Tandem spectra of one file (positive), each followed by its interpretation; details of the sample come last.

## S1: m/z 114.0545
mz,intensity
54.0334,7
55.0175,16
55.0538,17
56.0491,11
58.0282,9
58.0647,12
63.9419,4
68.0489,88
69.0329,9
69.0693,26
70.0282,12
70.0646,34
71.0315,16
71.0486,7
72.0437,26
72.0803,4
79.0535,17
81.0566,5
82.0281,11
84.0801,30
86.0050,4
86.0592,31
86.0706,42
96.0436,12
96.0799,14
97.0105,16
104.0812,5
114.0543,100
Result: Ion C5H8NO2+, likely [M+H]+ of C5H7NO2; structure open. (p = 0.87). RT 9.1 min.
Fragment ions: m/z 54.0334 C3H4N+; m/z 55.0175 C3H3O+; m/z 55.0538 C4H7+; m/z 56.0491 C3H6N+; m/z 58.0282 C2H4NO+; m/z 58.0647 C3H8N+; m/z 68.0489 C4H6N+; m/z 69.0329 C4H5O+; m/z 70.0282 C3H4NO+; m/z 70.0646 C4H8N+; m/z 71.0486 C4H7O+; m/z 72.0437 C3H6NO+; m/z 82.0281 C4H4NO+; m/z 86.0592 C4H8NO+; m/z 96.0436 C5H6NO+; m/z 114.0543 precursor

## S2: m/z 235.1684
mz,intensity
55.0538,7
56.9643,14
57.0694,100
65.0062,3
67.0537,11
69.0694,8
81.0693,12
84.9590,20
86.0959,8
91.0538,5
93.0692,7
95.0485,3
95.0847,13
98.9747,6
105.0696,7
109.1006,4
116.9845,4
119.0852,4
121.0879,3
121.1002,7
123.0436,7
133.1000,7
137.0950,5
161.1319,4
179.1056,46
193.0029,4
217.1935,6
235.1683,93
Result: Tentatively 3,5-Ditert-butyl-4-hydroxybenzaldehyde, CC(C)(C)c1cc(C=O)cc(C(C)(C)C)c1O or a related isomer (C15H22O2, [M+H]+). (p = 0.53). RT 9.1 min.
Fragment ions: m/z 55.0538 C4H7+; m/z 57.0694 C4H9+; m/z 67.0537 C5H7+; m/z 69.0694 C5H9+; m/z 81.0693 C6H9+; m/z 91.0538 C7H7+; m/z 93.0692 C7H9+; m/z 95.0847 C7H11+; m/z 105.0696 C8H9+; m/z 109.1006 C8H13+; m/z 121.1002 C9H13+; m/z 123.0436 C7H7O2+; m/z 133.1000 C10H13+; m/z 137.0950 C9H13O+; m/z 161.1319 C12H17+; m/z 179.1056 C11H15O2+; m/z 235.1683 precursor
Ranked candidates for C15H22O2 [M+H]+: 3,5-Ditert-butyl-4-hydroxybenzaldehyde, CC(C)(C)c1cc(C=O)cc(C(C)(C)C)c1O, p=36%; 3,5-Di-tert-butylsalicylaldehyde, CC(C)(C)c1cc(C=O)c(O)c(C(C)(C)C)c1, p=12%; other, p=52%

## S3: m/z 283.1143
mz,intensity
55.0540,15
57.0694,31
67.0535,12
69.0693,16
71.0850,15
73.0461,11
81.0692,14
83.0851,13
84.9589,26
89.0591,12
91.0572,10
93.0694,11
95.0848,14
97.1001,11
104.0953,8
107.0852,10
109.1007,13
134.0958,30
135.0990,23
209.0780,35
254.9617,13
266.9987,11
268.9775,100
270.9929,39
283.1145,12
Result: Best ion formula, uncertain: C12H20NaO6+. The call may need more than this one scan. RT 9.1 min.

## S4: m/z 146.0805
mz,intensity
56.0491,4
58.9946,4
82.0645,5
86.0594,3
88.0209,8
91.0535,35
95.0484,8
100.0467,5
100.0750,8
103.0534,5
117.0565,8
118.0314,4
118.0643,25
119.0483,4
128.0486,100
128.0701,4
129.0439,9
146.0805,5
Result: The ion is C6H12NO3+. Another ion of the same compound would help confirm this. Some main peaks are unassigned, so the spectrum may be mixed. RT 9.1 min.

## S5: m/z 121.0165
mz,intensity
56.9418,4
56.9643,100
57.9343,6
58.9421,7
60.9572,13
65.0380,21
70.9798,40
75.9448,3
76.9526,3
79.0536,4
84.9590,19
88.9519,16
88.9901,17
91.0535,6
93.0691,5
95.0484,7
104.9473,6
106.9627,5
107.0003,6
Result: Reads as calcium adduct ion (CaC2H9O3+). (p = 0.84). RT 9.1 min.

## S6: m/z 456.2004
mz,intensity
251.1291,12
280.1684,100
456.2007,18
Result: Best ion formula, uncertain: C25H30NO7+. (p = 0.67). RT 9.1 min.
Fragment ions: m/z 251.1291 C17H17NO+•; m/z 280.1684 C19H22NO+; m/z 456.2007 precursor

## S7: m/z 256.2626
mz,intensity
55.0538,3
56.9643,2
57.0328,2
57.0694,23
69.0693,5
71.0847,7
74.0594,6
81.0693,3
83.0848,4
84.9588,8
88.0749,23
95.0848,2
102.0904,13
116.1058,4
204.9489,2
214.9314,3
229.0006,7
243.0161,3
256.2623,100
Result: Likely Palmitamide, CCCCCCCCCCCCCCCC(N)=O or a close isomer (C16H33NO, [M+H]+). Likely class: Fatty Acyls. (p = 0.76). RT 9.1 min.
Fragment ions: m/z 55.0538 C4H7+; m/z 57.0328 C3H5O+; m/z 57.0694 C4H9+; m/z 69.0693 C5H9+; m/z 71.0847 C5H11+; m/z 74.0594 C3H8NO+; m/z 81.0693 C6H9+; m/z 83.0848 C6H11+; m/z 88.0749 C4H10NO+; m/z 95.0848 C7H11+; m/z 102.0904 C5H12NO+; m/z 116.1058 C6H14NO+; m/z 256.2623 precursor
Ranked candidates for C16H33NO [M+H]+: Palmitamide, CCCCCCCCCCCCCCCC(N)=O, p=44%; other, p=56%

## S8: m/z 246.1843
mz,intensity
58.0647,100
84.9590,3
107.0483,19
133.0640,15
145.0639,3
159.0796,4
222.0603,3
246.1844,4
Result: [M+H-H2O]+ of C16H25NO2, probably Desvenlafaxine, CN(C)CC(c1ccc(O)cc1)C1(O)CCCCC1. Likely class: Organooxygen compounds. (p = 0.79). RT 9.1 min.
Fragment ions: m/z 58.0647 C3H8N+ dimethyliminium; m/z 107.0483 C7H7O+; m/z 133.0640 C9H9O+; m/z 159.0796 C11H11O+; m/z 246.1844 precursor
Ranked candidates: Desvenlafaxine, CN(C)CC(c1ccc(O)cc1)C1(O)CCCCC1 as [M+H-H2O]+, p=79%; 4-[1-(cyclohexen-1-yl)-2-(dimethylamino)ethyl]phenol, CN(C)CC(C1=CCCCC1)c1ccc(O)cc1 as [M+H]+, p=7%; other, p=14%

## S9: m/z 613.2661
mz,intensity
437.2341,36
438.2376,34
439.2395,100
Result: The ion is C24H46NaO16+. Another ion of the same compound would help confirm this. RT 9.2 min.

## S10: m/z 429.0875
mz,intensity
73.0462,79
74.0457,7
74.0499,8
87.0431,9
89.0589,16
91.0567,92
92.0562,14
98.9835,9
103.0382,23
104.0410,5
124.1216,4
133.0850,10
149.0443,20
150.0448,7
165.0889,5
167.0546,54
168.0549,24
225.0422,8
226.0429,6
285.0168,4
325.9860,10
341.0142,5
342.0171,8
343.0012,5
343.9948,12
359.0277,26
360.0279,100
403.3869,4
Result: Reads as siloxane background ion. A better scan would help confirm this. (p = 0.93). RT 9.2 min.

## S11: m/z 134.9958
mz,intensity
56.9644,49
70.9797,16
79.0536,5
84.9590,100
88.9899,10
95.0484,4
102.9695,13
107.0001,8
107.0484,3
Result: Reads as calcium adduct ion (CaC2H7O4+). (p = 0.78). RT 9.2 min.

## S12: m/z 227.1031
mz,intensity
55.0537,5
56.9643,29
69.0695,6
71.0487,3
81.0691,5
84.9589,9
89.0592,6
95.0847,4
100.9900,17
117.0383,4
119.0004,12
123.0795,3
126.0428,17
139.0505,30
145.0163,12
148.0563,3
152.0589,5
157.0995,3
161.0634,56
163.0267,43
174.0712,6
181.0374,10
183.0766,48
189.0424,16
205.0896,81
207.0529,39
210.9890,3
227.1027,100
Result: By mass alone: 89.0592 C4H9O2+, 81.0691 C6H9+, 69.0695 C5H9+, 55.0537 C4H7+. RT 9.2 min.

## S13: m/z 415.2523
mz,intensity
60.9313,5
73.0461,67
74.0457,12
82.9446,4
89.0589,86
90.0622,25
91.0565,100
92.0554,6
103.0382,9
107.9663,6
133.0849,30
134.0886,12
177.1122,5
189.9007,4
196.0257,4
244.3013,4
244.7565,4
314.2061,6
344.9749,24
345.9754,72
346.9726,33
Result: The ion is C18H39O10+. Some main peaks are unassigned, so the spectrum may be mixed. RT 9.2 min.

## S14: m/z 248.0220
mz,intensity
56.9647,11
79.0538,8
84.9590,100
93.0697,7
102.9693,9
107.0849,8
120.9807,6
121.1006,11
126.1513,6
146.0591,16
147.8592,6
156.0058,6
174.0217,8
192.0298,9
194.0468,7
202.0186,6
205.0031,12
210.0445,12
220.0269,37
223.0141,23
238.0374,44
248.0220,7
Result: Reads as calcium adduct ion (CaC10H10NO4+). (p = 0.92). RT 9.2 min.

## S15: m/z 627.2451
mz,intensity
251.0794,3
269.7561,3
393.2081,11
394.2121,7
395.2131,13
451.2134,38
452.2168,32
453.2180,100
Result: The ion is C24H44NaO17+. Another ion of the same compound would help confirm this. RT 9.2 min.

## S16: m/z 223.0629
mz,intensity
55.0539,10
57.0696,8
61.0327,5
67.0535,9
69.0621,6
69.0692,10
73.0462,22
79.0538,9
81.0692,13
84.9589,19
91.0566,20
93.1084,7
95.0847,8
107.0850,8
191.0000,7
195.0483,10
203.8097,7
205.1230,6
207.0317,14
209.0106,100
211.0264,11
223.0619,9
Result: By mass alone: 107.0850 C8H11+, 95.0847 C7H11+, 81.0692 C6H9+, 79.0538 C6H7+, 69.0692 C5H9+, 67.0535 C5H7+, 57.0696 C4H9+, 55.0539 C4H7+. RT 9.2 min.

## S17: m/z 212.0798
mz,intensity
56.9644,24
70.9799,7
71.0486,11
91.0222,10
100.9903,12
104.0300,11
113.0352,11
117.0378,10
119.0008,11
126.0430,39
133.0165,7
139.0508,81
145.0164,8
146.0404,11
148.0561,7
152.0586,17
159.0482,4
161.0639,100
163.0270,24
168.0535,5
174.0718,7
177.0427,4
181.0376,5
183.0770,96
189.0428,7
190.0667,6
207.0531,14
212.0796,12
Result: Mass differences fit C2H4O2 to 152.0586. By mass alone: 71.0486 C4H7O+. RT 9.2 min.

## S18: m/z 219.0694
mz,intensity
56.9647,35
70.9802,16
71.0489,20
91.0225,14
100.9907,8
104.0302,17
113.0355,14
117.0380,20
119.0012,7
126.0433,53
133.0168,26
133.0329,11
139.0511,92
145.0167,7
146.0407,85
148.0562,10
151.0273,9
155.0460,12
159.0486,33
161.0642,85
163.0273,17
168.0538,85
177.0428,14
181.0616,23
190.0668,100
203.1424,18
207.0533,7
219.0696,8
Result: Mass differences fit C2H4O2 to 159.0486. By mass alone: 71.0489 C4H7O+. RT 9.2 min.

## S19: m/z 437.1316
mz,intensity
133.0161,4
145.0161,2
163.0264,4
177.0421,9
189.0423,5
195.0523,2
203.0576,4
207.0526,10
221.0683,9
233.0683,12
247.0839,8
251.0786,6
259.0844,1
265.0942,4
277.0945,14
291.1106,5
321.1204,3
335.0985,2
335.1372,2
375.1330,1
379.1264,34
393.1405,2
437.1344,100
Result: Reads as metal adduct ion. (p = 0.59). RT 9.2 min.

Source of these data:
Organism or sample type: Homo sapiens
Acquired on: Orbitrap Fusion Lumos
Preparation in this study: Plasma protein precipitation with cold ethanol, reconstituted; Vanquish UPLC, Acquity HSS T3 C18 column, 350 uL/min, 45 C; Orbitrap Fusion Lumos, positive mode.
Run details: group: suite 2 material C; extract: cold ethanol protein precipitation; method: C18 HSS T3, positive mode; material: plasma (NIST RM 8231 suite)
Data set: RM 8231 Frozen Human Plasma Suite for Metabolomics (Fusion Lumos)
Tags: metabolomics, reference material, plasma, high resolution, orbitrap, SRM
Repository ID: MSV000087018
